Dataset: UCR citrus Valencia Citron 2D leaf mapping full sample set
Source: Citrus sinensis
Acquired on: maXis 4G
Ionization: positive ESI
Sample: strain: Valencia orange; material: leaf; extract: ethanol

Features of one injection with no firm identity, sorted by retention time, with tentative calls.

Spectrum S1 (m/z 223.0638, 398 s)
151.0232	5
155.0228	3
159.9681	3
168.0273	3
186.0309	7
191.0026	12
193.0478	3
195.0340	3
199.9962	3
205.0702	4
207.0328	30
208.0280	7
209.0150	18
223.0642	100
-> Likely siloxane background ion. This scan alone may not settle the call.

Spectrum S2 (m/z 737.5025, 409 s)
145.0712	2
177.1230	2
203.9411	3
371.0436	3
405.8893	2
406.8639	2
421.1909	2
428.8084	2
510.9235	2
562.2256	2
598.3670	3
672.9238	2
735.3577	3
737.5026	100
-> Composition C36H74NaO13+; not identified further. This ion alone may not settle the call.

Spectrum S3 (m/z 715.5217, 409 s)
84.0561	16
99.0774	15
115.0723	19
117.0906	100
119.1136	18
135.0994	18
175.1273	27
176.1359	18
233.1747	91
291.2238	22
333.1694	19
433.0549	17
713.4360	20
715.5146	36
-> Composition C36H75O13+; not identified further. This scan alone may not settle the call. Some main peaks are unassigned, so the spectrum may be mixed.

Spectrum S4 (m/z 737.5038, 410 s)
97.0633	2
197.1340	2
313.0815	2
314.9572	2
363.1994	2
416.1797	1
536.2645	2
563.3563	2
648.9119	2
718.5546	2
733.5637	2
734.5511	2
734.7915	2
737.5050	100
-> Best ion formula, uncertain: C36H74NaO13+. This ion alone may not settle the call.

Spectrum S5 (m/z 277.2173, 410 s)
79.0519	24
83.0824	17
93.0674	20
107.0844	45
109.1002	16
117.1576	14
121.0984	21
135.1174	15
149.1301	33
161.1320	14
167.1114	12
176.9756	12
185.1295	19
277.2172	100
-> Best ion formula, uncertain: C18H29O2+. Some main peaks are unassigned, so the spectrum may be mixed.

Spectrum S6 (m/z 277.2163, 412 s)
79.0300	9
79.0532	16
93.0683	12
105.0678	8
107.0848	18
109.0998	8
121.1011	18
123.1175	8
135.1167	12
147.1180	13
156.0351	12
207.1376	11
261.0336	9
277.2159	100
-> Composition C18H29O2+; not identified further.

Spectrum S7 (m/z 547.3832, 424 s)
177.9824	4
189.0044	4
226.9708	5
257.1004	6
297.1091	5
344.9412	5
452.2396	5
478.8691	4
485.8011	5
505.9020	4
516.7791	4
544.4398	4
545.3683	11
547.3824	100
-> Best ion formula, uncertain: C27H56NaO9+. This ion alone may not settle the call.

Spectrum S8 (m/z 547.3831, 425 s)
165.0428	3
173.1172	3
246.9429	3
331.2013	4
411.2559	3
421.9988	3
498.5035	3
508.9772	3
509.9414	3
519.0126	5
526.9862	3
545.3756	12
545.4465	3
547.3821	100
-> Best ion formula, uncertain: C27H56NaO9+. This ion alone may not settle the call.

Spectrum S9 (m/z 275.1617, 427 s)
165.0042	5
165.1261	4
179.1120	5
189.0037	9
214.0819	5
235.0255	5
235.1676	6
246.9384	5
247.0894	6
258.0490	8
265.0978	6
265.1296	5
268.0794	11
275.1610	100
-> Composition C15H24NaO3+; not identified further. This ion alone may not settle the call.

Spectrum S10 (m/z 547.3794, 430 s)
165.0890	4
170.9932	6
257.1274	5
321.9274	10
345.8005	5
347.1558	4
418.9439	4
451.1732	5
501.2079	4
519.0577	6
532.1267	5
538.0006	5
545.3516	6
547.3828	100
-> Best ion formula, uncertain: C27H56NaO9+. This ion alone may not settle the call.

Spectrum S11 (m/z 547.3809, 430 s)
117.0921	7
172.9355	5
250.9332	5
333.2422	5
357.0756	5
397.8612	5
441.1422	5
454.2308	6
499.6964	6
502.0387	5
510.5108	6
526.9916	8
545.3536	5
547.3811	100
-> Best ion formula, uncertain: C27H56NaO9+. This ion alone may not settle the call.

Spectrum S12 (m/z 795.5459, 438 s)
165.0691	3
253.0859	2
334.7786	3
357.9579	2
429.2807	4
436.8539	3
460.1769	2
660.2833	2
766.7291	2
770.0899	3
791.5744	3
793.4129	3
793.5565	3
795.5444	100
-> Best ion formula, uncertain: C39H80NaO14+. This ion alone may not settle the call.

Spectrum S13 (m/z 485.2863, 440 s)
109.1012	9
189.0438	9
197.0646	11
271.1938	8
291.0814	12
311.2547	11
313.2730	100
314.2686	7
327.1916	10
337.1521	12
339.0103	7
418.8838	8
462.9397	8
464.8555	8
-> Likely the lipid LPG 16:0 (C22H45O9P, [M+H]+).
Assigned peaks: 109.1012 C8H13+; 291.0814 C8H20O9P+; 311.2547 C19H35O3+; 313.2730 C19H37O3+; 327.1916 C14H32O6P+

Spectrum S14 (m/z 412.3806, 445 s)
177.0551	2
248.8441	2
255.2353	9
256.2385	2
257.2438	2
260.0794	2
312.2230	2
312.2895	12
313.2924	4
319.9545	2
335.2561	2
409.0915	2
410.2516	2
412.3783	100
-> Composition C25H50NO3+; not identified further. This scan alone may not settle the call.

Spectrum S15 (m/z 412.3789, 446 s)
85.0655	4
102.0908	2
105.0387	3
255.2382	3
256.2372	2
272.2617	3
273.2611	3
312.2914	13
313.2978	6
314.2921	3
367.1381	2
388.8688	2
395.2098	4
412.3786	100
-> Best ion formula, uncertain: C25H50NO3+.

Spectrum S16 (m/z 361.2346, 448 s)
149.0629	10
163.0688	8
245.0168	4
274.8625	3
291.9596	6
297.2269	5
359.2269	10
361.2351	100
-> Composition C20H34NaO4+; not identified further. This ion alone may not settle the call.

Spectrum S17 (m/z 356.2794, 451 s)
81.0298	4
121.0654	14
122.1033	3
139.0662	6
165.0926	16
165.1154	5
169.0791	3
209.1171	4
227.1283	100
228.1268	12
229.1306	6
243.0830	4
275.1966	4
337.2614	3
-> Best ion formula, uncertain: C20H38NO4+. This scan alone may not settle the call.
Assigned peaks: 121.0654 C8H9O+; 227.1283 C12H19O4+

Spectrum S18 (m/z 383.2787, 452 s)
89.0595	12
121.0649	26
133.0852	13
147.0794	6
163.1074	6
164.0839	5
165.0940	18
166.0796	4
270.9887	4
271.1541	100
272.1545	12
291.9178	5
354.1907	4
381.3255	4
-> Best ion formula, uncertain: C22H39O5+.
Assigned peaks: 121.0649 C8H9O+; 147.0794 C10H11O+; 271.1541 C14H23O5+

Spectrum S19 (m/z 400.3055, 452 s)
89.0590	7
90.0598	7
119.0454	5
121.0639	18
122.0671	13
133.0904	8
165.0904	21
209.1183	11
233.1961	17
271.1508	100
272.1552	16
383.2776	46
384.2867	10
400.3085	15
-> Composition C22H42NO5+; not identified further. This scan alone may not settle the call.

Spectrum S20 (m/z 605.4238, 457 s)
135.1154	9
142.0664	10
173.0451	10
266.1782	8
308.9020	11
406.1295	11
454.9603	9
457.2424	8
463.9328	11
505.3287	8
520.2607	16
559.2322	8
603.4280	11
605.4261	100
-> Best ion formula, uncertain: C30H62NaO10+. This scan alone may not settle the call.

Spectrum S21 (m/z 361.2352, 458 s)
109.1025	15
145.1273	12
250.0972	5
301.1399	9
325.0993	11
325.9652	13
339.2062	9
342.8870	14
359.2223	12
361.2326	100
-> Best ion formula, uncertain: C20H34NaO4+. This scan alone may not settle the call.

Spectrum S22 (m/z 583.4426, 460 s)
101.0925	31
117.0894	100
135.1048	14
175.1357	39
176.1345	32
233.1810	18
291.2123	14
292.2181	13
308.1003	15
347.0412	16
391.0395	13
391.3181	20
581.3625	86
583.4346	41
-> Best ion formula, uncertain: C30H63O10+. This scan alone may not settle the call. Some main peaks are unassigned, so the spectrum may be mixed.

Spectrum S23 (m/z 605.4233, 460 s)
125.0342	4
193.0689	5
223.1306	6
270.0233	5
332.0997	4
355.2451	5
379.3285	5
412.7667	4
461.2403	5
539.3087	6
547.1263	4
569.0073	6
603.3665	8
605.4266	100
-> Best ion formula, uncertain: C30H62NaO10+. This scan alone may not settle the call.

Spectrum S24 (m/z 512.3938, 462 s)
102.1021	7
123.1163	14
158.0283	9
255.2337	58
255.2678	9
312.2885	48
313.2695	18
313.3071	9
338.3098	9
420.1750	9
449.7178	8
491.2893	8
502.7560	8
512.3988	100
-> No formula scored well. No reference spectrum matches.

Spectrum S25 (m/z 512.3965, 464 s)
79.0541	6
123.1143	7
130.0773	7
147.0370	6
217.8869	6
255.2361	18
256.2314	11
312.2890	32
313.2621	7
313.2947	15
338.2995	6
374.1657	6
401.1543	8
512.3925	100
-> Best ion formula, uncertain: C29H54NO6+. This scan alone may not settle the call.

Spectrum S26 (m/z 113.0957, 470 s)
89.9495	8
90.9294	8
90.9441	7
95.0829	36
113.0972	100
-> Best ion formula, uncertain: C7H13O+. This scan alone may not settle the call.

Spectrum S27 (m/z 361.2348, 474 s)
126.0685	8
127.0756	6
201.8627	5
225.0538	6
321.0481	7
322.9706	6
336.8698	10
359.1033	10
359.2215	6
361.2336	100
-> Best ion formula, uncertain: C20H34NaO4+. This scan alone may not settle the call.

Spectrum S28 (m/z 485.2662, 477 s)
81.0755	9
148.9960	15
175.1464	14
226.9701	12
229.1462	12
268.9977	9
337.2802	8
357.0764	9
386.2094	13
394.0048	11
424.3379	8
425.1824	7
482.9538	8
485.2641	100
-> Best ion formula, uncertain: C23H43NaO7P+. This scan alone may not settle the call.

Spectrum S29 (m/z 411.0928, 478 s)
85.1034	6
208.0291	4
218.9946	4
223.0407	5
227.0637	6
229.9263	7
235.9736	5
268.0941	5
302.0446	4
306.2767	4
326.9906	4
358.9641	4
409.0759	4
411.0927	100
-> Best ion formula, uncertain: C22H16N2NaO5+. This scan alone may not settle the call.
